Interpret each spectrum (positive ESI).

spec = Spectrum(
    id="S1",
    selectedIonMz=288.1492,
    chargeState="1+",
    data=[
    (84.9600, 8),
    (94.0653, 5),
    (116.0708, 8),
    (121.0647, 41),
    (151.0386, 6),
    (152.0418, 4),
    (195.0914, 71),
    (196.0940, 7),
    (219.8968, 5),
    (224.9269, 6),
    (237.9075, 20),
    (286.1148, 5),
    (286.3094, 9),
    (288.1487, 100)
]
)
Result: Ion C19H18N3+, likely [M+H]+ of C19H17N3; structure open. Retention time: 1267 s.

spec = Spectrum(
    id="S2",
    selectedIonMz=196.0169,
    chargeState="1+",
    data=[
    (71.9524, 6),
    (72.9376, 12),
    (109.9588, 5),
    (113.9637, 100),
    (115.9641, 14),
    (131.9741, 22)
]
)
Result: Reads as inorganic or metal-containing ion. (p = 0.80). Retention time: 1274 s.

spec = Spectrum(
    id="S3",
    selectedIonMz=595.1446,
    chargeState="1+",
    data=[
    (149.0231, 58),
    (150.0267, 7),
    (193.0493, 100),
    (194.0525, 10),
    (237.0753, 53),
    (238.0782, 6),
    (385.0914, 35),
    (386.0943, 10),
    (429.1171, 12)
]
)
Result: Peaks explained: 193.0493 C10H9O4+, 149.0231 C8H5O3+. [M+H]+ of C30H26O13; a weak lead is O=C(O)c1ccc(C(=O)OCCOC(=O)c2ccc(C(=O)OCCOC(=O)c3ccc(C(=O)OCCO)cc3)cc2)cc1 or something close to it. (p = 0.51). Retention time: 1276 s.
Possible structures for C30H26O13 [M+H]+ (probability): O=C(O)c1ccc(C(=O)OCCOC(=O)c2ccc(C(=O)OCCOC(=O)c3ccc(C(=O)OCCO)cc3)cc2)cc1 (36%); something else (64%)

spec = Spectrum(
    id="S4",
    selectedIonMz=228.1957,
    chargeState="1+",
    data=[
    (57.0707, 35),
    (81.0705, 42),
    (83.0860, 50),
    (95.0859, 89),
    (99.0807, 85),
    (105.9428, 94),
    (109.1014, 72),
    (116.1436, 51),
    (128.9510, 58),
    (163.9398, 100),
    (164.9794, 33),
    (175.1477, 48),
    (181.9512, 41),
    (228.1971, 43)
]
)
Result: The ion is C13H26NO2+. (p = 0.99). Retention time: 1282 s.

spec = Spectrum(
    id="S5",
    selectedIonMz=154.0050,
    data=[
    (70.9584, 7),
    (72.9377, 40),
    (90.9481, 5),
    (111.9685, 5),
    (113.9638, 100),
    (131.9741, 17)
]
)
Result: Reads as inorganic or metal-containing ion. (p = 0.80). Retention time: 1278 s.

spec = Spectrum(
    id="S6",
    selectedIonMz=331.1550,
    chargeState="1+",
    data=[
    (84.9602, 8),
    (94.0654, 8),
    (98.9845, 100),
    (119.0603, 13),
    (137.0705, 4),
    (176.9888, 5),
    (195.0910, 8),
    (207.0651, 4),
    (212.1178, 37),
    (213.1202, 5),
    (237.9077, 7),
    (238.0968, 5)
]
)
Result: Ion formula probably C20H19N4O+. Some main peaks are unassigned, so the spectrum may be mixed. Retention time: 1266 s.

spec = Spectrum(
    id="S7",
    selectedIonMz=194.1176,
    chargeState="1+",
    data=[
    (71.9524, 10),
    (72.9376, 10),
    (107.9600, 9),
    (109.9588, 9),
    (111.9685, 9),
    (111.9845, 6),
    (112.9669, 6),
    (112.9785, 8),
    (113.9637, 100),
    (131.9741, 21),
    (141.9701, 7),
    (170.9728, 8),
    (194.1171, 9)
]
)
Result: Ion formula probably C11H16NO2+. The call may need more than this one scan. Some main peaks are unassigned, so the spectrum may be mixed. Retention time: 1276 s.

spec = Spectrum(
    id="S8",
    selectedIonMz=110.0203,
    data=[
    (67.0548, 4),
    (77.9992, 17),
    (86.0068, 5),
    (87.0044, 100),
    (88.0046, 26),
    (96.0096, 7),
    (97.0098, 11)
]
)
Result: Reads as magnesium adduct ion (MgC2H4N3O+). (p = 0.91). Retention time: 1275 s.

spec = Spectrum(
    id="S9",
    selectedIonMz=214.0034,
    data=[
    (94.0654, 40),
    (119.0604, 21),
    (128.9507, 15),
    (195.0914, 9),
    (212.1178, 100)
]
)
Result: No confident formula. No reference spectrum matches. Retention time: 1272 s.

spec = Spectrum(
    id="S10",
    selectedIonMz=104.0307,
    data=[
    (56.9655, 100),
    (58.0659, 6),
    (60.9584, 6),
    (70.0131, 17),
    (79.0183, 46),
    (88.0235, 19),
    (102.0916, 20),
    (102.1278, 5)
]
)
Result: No confident formula. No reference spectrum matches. Retention time: 1271 s.

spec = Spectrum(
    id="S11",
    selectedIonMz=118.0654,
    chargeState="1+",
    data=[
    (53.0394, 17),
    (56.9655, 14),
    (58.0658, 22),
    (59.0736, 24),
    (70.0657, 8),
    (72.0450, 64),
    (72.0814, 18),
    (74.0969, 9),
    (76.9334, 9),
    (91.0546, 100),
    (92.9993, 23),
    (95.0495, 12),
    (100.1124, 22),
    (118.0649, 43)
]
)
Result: Neutral losses: HCN to 91.0546. The ion is C8H8N+. Retention time: 1280 s.

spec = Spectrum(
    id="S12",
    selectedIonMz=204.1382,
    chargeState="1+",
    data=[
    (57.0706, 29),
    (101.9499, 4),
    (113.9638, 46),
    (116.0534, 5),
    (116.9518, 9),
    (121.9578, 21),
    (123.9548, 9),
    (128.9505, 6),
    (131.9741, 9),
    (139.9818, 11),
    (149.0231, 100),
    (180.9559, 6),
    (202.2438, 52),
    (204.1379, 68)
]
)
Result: Ion formula probably C13H18NO+. The call may need more than this one scan. Some main peaks are unassigned, so the spectrum may be mixed. Retention time: 1273 s.

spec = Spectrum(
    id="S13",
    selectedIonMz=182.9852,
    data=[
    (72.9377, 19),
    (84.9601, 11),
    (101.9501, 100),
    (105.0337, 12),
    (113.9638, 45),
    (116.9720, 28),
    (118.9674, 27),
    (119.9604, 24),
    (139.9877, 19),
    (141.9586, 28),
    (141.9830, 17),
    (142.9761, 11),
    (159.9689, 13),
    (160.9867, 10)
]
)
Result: Reads as inorganic or metal-containing ion. (p = 0.80). Retention time: 1279 s.

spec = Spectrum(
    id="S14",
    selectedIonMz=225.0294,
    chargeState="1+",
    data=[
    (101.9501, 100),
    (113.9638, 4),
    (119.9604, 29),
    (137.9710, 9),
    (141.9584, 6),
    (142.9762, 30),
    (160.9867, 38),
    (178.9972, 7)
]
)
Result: Reads as inorganic or metal-containing ion. (p = 0.80). Retention time: 1281 s.

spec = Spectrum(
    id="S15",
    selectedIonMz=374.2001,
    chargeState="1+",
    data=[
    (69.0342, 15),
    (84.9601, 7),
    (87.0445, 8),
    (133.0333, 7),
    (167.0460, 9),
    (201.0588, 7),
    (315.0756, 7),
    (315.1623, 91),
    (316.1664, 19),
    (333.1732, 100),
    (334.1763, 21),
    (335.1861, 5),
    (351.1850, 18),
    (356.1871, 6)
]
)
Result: Small ions: 87.0445 C4H7O2+. Ranked ion formulas (unconfirmed): C18H32NO5S+, score 0.16. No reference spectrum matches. Retention time: 1280 s.

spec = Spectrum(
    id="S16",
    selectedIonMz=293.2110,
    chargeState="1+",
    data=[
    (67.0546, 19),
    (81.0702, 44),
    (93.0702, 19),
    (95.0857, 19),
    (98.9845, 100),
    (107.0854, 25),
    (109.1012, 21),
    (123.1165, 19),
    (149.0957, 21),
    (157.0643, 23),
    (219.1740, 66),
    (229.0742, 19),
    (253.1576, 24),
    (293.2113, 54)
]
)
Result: The ion is C18H29O3+. (p = 1.00). Retention time: 1282 s.

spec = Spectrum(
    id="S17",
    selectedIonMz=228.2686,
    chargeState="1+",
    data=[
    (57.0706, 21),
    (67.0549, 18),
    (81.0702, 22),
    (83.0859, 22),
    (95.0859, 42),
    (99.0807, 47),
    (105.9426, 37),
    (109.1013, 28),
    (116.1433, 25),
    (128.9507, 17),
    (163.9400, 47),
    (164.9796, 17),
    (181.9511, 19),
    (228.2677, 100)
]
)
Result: The ion is C15H34N+. Retention time: 1273 s.

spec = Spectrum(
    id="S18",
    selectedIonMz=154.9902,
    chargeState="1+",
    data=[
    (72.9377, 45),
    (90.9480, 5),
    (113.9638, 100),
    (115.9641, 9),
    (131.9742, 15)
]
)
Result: Reads as inorganic or metal-containing ion. (p = 0.80). Retention time: 1277 s.

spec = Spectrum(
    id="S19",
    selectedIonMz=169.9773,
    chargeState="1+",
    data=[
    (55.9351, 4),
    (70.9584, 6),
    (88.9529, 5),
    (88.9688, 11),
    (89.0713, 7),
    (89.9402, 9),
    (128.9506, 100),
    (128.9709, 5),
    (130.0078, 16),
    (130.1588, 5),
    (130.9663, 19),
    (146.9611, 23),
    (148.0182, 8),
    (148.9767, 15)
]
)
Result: Reads as inorganic or metal-containing ion. (p = 0.80). Retention time: 1281 s.

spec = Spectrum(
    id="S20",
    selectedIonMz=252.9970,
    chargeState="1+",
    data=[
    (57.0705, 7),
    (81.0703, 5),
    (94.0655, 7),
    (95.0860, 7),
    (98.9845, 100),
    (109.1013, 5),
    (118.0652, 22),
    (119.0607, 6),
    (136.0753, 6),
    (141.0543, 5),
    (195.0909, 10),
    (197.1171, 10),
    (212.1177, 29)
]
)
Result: No confident formula. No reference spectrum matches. Retention time: 1286 s.

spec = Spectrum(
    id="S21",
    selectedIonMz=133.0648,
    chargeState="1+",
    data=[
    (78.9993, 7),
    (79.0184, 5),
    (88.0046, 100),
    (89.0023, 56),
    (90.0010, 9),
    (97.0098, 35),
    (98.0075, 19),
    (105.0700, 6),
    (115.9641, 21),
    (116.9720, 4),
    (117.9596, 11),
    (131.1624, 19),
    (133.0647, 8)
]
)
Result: Ion formula probably C9H9O+. The call may need more than this one scan. Some main peaks are unassigned, so the spectrum may be mixed. Retention time: 1273 s.

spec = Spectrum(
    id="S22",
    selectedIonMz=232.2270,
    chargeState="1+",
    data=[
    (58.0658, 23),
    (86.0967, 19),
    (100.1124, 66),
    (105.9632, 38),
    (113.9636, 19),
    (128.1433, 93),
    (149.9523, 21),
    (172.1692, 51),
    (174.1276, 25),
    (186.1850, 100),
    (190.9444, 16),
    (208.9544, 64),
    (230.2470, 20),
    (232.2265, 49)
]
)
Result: Neutral losses: C2H6O to 186.1850. Ion formula probably C13H30NO2+. (p = 0.79). Retention time: 1277 s.

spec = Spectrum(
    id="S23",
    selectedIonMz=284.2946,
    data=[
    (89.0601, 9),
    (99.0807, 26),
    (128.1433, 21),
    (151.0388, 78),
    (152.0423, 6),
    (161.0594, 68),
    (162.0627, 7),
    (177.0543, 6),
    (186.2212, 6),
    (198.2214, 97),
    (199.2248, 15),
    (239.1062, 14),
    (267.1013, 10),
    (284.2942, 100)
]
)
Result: Ion C18H38NO+, likely [M+H]+ of C18H37NO; structure open. Retention time: 1266 s.

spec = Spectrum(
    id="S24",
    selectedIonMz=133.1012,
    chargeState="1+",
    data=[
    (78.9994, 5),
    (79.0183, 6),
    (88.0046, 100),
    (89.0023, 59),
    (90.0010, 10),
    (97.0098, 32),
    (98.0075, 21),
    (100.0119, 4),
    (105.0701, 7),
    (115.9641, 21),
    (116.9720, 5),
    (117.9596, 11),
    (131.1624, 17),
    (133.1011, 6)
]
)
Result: The ion is C10H13+. May be an in-source fragment. Some main peaks are unassigned, so the spectrum may be mixed. Retention time: 1267 s.

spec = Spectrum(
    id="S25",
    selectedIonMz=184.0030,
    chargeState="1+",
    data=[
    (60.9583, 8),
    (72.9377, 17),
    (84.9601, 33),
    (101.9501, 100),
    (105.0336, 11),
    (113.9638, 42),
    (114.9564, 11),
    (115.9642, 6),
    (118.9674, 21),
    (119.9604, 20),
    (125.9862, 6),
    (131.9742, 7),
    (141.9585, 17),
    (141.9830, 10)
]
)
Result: Reads as inorganic or metal-containing ion. (p = 0.80). Retention time: 1281 s.

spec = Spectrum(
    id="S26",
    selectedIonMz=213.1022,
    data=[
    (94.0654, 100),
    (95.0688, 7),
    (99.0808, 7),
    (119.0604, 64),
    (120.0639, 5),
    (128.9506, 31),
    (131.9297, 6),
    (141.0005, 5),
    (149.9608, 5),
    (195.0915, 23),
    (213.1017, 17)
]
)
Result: Neutral losses: H2O to 195.0915. [M+H]+ of C13H12N2O, probably 1,3-Diphenylurea, O=C(Nc1ccccc1)Nc1ccccc1. Likely class: Benzene and substituted derivatives. (p = 0.73). Retention time: 1272 s.
Possible structures for C13H12N2O [M+H]+ (probability): 1,3-Diphenylurea, O=C(Nc1ccccc1)Nc1ccccc1 (73%); something else (27%)

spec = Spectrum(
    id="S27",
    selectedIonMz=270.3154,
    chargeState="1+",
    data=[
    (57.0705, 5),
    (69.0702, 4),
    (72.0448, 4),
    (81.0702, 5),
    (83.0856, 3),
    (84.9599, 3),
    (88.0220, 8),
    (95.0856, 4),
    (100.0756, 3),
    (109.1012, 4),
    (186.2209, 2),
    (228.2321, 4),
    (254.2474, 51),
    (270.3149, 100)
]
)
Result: Fragments: 83.0856 C6H11+, 69.0702 C5H9+, 57.0705 C4H9+. Ion formula probably C18H40N+. Retention time: 1274 s.

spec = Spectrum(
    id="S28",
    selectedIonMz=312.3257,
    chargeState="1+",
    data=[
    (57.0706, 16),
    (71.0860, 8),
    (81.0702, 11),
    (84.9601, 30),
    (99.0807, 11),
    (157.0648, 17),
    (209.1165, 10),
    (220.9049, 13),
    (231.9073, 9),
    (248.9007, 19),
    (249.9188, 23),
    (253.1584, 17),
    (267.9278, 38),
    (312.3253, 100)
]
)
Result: Ion formula probably C20H42NO+. The call may need more than this one scan. Retention time: 1269 s.

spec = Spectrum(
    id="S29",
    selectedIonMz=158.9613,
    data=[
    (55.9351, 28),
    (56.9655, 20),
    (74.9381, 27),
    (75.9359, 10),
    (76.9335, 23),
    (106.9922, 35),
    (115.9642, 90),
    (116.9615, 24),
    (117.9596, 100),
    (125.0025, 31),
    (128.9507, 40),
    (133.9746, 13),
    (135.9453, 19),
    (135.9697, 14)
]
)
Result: Reads as inorganic or metal-containing ion. (p = 0.80). Retention time: 1283 s.

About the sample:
Source: Nelumbo nucifera
MS platform: Q Exactive
Study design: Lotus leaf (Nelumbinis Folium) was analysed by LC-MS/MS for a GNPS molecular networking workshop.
Method: Q Exactive
Material: leaf
Title: Workshop molecular network
Accession: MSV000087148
